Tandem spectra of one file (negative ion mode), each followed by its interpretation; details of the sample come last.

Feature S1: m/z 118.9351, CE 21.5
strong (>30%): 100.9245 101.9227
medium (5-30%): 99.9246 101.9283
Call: Likely inorganic or metal-containing ion. The spectrum may be mixed. Elutes at 18.3 min.

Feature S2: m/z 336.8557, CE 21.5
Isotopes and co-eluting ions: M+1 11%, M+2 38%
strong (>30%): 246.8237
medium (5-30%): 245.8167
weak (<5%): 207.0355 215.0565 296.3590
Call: Likely inorganic or metal-containing ion. Elutes at 18.3 min.

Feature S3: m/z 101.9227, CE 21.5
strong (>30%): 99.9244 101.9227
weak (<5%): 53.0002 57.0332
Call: Likely inorganic or metal-containing ion. This scan alone may not settle the call. The spectrum may be mixed. Elutes at 18.3 min.

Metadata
Sample origin: Solanum lycopersicum
Instrument: Thermo Q Exactive Plus Orbitrap
Sample: treatment: control (no waterlogging); method: C30 reversed phase, negative mode; material: roots; extract: isopropanol/chloroform/methanol lipid extraction; strain: Moneymaker; chromatography: Reversed phase; Thermo Accucore C30 (150 x 2.1mm,2.6um)
Project: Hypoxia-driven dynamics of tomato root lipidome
